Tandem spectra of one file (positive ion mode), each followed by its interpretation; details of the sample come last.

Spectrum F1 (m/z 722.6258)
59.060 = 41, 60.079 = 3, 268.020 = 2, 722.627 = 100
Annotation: Ion formula C42H85NNaO6+; adduct and structure open. Another ion of the same compound would help confirm this. Retention time: 16.1 min.

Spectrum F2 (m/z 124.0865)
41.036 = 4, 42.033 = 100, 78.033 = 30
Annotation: C6H10N3+; most likely C6H9N3 as [M+H]+. No structure assigned. Retention time: 16.1 min.
Peak formulas, by exact mass: 78.033 = C5H4N+ (CH6N2 lost); 42.033 = C2H4N+ (C4H6N2 lost)
Chance of each structure for C6H9N3 [M+H]+: 27% 4-methylpyridine-2,3-diamine, Cc1ccnc(N)c1N; 5% N'-pyridin-2-ylmethanediamine, NCNc1ccccn1; 4% (1-methylpyrrol-2-yl)methylidenehydrazine, Cn1cccc1C=NN; 64% none of these

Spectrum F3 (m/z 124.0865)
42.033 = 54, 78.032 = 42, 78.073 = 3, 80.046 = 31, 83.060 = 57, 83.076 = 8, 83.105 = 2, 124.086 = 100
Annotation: Ion formula C6H10N3+; adduct and structure open. This scan alone may not settle the call. Retention time: 16.4 min.

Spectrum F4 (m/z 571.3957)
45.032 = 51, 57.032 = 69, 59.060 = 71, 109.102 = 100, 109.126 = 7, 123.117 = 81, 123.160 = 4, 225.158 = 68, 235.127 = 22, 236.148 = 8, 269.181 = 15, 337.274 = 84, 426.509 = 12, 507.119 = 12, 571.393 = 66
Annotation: Ion formula C33H56NaO6+; adduct and structure open. This scan alone may not settle the call. Retention time: 16.1 min.

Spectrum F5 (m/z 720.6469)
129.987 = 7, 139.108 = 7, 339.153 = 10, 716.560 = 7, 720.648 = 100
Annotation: Ion formula probably C43H87NNaO5+. Another ion of the same compound would help confirm this. Retention time: 16.5 min.

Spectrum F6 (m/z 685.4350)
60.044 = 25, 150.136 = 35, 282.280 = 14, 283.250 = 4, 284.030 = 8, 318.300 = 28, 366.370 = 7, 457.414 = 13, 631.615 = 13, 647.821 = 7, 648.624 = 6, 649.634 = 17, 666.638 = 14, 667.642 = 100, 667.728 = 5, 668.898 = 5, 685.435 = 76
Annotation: Ion formula probably C42H63NaO4P+. Another ion of the same compound would help confirm this. Some main peaks are unassigned, so the spectrum may be mixed. Retention time: 16.4 min.

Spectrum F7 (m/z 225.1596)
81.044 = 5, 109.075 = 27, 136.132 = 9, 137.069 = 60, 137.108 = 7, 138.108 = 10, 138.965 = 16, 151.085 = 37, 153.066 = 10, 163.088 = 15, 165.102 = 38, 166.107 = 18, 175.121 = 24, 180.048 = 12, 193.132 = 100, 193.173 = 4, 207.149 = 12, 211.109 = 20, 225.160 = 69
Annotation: C12H21N2O2+; most likely C12H20N2O2 as [M+H]+. No structure assigned. Retention time: 16.1 min.
Peak formulas, by exact mass: 225.160 = precursor; 207.149 = C12H19N2O+ (H2O lost); 193.132 = C11H17N2O+ (CH4O lost); 165.102 = C9H13N2O+ (C3H8O lost); 153.066 = C7H9N2O2+ (C5H12 lost); 151.085 = C8H11N2O+ (C4H10O lost); 137.108 = C8H13N2+ (C4H8O2 lost); 109.075 = C6H9N2+; 81.044 = C4H5N2+

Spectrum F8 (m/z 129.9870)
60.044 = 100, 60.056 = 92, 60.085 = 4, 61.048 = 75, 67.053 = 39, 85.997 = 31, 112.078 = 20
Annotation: Neutral losses: CO2 to 85.997. Retention time: 17.3 min.

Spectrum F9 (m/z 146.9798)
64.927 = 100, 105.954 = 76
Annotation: Likely inorganic or metal-containing ion. This scan alone may not settle the call. Retention time: 17.3 min.

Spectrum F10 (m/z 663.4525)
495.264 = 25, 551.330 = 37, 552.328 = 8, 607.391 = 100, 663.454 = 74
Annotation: [M+H]+ of C42H63O4P, probably Tris(2,4-di-tert-butylphenyl)phosphate, CC(C)(C)c1ccc(OP(=O)(Oc2ccc(C(C)(C)C)cc2C(C)(C)C)Oc2ccc(C(C)(C)C)cc2C(C)(C)C)c(C(C)(C)C)c1. Likely class: Organic phosphoric acids and derivatives. Retention time: 16.2 min.
Peak formulas, by exact mass: 663.454 = precursor; 607.391 = C38H56O4P+ (C4H8 lost); 551.330 = C34H48O4P+; 495.264 = C30H40O4P+
Chance of each structure for C42H63O4P [M+H]+: 75% Tris(2,4-di-tert-butylphenyl)phosphate, CC(C)(C)c1ccc(OP(=O)(Oc2ccc(C(C)(C)C)cc2C(C)(C)C)Oc2ccc(C(C)(C)C)cc2C(C)(C)C)c(C(C)(C)C)c1; 25% none of these

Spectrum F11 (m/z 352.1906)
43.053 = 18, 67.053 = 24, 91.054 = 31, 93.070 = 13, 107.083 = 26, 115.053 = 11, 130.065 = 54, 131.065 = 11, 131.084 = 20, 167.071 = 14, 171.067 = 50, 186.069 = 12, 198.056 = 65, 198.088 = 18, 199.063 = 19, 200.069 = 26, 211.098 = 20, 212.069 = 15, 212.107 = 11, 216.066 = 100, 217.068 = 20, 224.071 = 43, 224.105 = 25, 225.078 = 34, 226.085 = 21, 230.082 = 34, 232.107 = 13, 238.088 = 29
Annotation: Ion formula probably C22H26NO3+. This scan alone may not settle the call. Retention time: 16.1 min.
Peak formulas, by exact mass: 232.107 = C14H16O3+•; 226.085 = C14H12NO2+; 225.078 = C14H11NO2+•; 224.105 = C15H14NO+; 224.071 = C14H10NO2+; 216.066 = C12H10NO3+; 212.107 = C14H14NO+; 212.069 = C13H10NO2+; 211.098 = C14H13NO+•; 199.063 = C12H9NO2+•; 171.067 = C11H9NO+•; 167.071 = C9H11O3+; 131.084 = C10H11+; 130.065 = C9H8N+; 115.053 = C9H7+; 93.070 = C7H9+; 91.054 = C7H7+

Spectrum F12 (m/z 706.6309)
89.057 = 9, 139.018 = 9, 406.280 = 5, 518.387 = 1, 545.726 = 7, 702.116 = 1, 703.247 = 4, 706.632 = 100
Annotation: Ion formula C42H85NNaO5+; adduct and structure open. Another ion of the same compound would help confirm this. Retention time: 16.5 min.

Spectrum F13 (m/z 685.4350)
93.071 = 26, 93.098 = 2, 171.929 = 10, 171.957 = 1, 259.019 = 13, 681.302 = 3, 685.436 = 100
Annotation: Ion formula C42H63NaO4P+; adduct and structure open. Another ion of the same compound would help confirm this. Retention time: 16.7 min.

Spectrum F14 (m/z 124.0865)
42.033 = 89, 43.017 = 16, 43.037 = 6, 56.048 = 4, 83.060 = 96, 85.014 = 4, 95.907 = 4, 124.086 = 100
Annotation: Ion formula C6H10N3+; adduct and structure open. This scan alone may not settle the call. Retention time: 16.0 min.
Peak formulas, by exact mass: 124.086 = precursor; 83.060 = C4H7N2+ (C2H3N lost)

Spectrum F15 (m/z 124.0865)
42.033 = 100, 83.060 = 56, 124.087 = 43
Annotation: Ion formula C6H10N3+; adduct and structure open. This scan alone may not settle the call. Retention time: 17.2 min.

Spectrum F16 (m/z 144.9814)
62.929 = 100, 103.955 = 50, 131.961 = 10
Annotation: Ion formula probably C2H7ClO3P+. This scan alone may not settle the call. Some main peaks are unassigned, so the spectrum may be mixed. Retention time: 17.0 min.

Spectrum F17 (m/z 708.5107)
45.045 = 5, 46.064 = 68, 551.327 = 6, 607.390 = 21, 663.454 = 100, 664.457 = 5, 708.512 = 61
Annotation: Neutral losses: C2H7N to 663.454. By mass alone: 46.064 C2H8N+. Retention time: 16.2 min.

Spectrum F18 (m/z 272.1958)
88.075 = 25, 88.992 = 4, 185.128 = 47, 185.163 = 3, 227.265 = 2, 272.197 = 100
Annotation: Ion formula probably C13H26N3O3+. This scan alone may not settle the call. Retention time: 16.7 min.
Peak formulas, by exact mass: 272.197 = precursor; 185.163 = C10H21N2O+ (C3H5NO2 lost); 185.128 = C9H17N2O2+ (C4H9NO lost); 88.075 = C4H10NO+

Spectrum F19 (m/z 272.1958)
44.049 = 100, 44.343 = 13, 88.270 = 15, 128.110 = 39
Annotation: C13H26N3O3+; most likely C13H25N3O3 as [M+H]+. No structure assigned. This scan alone may not settle the call. Retention time: 17.0 min.
Peak formulas, by exact mass: 44.049 = C2H6N+

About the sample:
Species: Aspergillus section Flavi
Acquired on: Agilent Quadrupole Time-of-Flight LC/MS
Extract: isopropanol:ethyl acetate (1:3) with 1% formic acid
Medium: Czapek yeast agar (CYA)
Material: agar culture plugs
Time: 7 days
Study: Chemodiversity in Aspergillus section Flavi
